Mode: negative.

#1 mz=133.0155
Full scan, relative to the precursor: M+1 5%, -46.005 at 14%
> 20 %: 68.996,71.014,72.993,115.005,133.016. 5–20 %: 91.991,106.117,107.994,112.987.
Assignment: Ion formula probably C5HN4O-. A better scan would help confirm this. Observed at 16.1 min. CE 53.

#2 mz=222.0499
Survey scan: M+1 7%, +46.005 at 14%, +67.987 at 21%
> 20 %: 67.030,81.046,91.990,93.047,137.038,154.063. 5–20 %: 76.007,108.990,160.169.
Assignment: Low-mass fragments fit 81.046 C4H5N2-, 67.030 C3H3N2-. Observed at 16.1 min. CE 53.

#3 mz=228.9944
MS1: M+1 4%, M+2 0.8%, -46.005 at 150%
> 20 %: 68.996 [CF3-],112.987. 5–20 %: 182.990 [C3HF6O2- loss of CH2O2].
Assignment: Ion formula probably C4H3F6O4-. (p = 0.84). Observed at 16.2 min. CE 53.

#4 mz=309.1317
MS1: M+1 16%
> 20 %: 67.030 [C3H3N2-],80.038 [C4H4N2-•],93.047 [C5H5N2-],154.063 [C8H10O3-•]. 5–20 %: 72.009 [C2H2NO2-],81.047 [C4H5N2-],91.993,159.910,299.319.
Assignment: Ion formula probably C12H17N6O4-. (p = 0.84). Observed at 16.2 min. CE 53.

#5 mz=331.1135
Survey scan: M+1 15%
> 20 %: 53.977,67.030 [C3H3N2-],91.990,93.047 [C5H5N2-],154.064 [C9H9NNa-],254.251.
Assignment: Ion formula probably C12H16N6NaO4-. Another ion of the same compound would help confirm this. (p = 0.82). Observed at 16.2 min. CE 53.

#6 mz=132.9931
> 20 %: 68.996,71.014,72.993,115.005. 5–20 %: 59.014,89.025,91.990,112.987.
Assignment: Low-mass fragments fit 71.014 C3H3O2-, 59.014 C2H3O2-. The spectrum may be mixed. Observed at 16.2 min. CE 53.

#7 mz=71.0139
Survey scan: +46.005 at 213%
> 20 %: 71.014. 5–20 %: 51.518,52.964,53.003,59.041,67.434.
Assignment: Ion formula probably C3H3O2-. Observed at 16.3 min. CE 53.

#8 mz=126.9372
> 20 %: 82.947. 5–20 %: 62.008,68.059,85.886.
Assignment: Reads as inorganic or metal-containing ion. (p = 0.65). Observed at 16.4 min. CE 53.

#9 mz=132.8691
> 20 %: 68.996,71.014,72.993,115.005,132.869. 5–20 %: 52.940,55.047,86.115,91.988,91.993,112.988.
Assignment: No annotation. The spectrum may be mixed. Observed at 16.4 min. CE 53.

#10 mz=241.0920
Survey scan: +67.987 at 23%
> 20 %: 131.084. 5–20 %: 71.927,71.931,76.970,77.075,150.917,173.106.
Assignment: Ion formula probably C7H14N4NaO4-. Another ion of the same compound would help confirm this. Observed at 16.4 min. CE 53.

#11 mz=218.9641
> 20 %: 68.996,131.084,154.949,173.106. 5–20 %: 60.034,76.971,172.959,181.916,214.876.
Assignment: Ion formula probably C3H7O7S2-. A better scan would help confirm this. Much of the strong signal is not assigned to this ion. The spectrum may be mixed. Observed at 16.4 min. CE 53.

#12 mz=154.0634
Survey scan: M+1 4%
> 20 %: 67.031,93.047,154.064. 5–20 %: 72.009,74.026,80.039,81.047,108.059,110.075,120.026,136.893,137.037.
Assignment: Neutral losses: NH3 to 137.037, CH2O2 to 108.059. Low-mass fragments fit 72.009 C2H2NO2-, 67.031 C3H3N2-. Observed at 16.5 min. CE 53.

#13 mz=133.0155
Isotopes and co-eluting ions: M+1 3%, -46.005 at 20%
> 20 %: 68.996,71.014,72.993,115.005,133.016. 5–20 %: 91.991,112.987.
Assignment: Ion formula probably C5HN4O-. A better scan would help confirm this. Observed at 16.5 min. CE 53.

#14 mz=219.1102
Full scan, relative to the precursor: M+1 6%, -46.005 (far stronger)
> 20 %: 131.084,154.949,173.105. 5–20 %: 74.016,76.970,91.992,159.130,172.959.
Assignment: Ion formula probably C7H15N4O4-. Observed at 16.5 min. CE 53.

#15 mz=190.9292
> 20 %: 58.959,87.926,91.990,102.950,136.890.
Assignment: Reads as inorganic or metal-containing ion. (p = 0.80). Observed at 16.5 min. CE 53.

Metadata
Organism: Mus musculus
MS platform: Thermo Q Exactive Orbitrap
Dose: 3 µg per mouse
Treatment: intracerebroventricular leptin
Time: 4 h after injection
Material: duodenum intestinal content
This injection: sample source: Intestinal content; treatment group: Leptin
Study: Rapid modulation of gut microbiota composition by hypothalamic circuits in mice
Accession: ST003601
